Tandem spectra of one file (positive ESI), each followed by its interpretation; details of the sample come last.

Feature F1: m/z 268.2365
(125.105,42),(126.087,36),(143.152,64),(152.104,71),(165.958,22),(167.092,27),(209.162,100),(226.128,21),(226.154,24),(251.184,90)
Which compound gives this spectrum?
Mass differences fit C3H9N to 209.162. RT 501 s.

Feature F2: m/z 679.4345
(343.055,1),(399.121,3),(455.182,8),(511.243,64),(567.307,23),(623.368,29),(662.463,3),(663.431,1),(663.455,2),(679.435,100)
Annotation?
Formula candidates: C38H64O8P+ 0.17. Mass differences fit C4H8 to 623.368. RT 502 s.

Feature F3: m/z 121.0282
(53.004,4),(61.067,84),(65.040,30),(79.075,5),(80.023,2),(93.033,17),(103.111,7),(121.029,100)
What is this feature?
Composition C7H5O2+; not identified further. RT 503 s.

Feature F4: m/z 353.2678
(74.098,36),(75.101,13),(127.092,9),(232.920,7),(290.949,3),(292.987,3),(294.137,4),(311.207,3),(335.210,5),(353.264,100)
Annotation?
Fragments with one fitting formula: 74.098 C4H12N+. RT 504 s.

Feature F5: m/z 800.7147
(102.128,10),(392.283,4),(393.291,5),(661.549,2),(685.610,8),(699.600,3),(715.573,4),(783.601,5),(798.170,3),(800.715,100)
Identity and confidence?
Fragments with one fitting formula: 102.128 C6H16N+. RT 545 s.

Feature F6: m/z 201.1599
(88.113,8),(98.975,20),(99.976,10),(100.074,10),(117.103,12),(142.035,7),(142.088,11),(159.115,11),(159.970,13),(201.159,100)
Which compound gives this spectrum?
Mass differences fit C3H9N to 142.088. Fragments with one fitting formula: 142.088 C7H12NO2+, 117.103 C5H13N2O+, 88.113 C5H14N+. RT 553 s.

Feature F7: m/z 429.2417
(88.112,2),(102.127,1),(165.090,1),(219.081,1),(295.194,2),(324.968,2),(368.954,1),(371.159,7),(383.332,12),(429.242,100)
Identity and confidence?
Fragments with one fitting formula: 102.127 C6H16N+, 88.112 C5H14N+. RT 602 s.

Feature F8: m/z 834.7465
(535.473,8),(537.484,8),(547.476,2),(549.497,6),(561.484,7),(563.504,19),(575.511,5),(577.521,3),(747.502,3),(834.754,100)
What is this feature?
Tentative composition C52H100NO6+. Likely class: Glycerolipids. Estimated probability 0.84. RT 621 s.
Peaks: 535.473 = C34H63O4+; 537.484 = C34H65O4+; 547.476 = C35H63O4+; 561.484 = C36H65O4+; 563.504 = C36H67O4+; 577.521 = C37H69O4+; 834.754 = C52H100NO6+ (precursor)

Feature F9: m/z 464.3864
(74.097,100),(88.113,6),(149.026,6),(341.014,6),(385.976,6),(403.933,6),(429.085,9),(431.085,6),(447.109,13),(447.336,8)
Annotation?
Formula candidates: C32H50NO+ 0.10. Fragments with one fitting formula: 88.113 C5H14N+, 74.097 C4H12N+. RT 641 s.

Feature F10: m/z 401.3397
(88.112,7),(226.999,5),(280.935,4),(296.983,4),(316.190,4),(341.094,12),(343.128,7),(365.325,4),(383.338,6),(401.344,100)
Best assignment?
Fragments with one fitting formula: 88.112 C5H14N+. RT 647 s.

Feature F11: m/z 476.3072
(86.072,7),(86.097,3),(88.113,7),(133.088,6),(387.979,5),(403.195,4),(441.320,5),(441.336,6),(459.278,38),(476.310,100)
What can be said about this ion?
Formula candidates: C24H43N3NaO5+ 0.08. Mass differences fit NH3 to 459.278. Fragments with one fitting formula: 88.113 C5H14N+, 86.097 C5H12N+. RT 735 s.

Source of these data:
Species: Mus musculus
Study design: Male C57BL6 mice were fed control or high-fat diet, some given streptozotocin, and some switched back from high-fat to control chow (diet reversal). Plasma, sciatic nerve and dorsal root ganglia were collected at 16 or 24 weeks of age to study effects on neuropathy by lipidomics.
Sample metadata: time: 24 weeks of age; treatment: control diet; strain: C57BL/6; material: dorsal root ganglia
Dataset: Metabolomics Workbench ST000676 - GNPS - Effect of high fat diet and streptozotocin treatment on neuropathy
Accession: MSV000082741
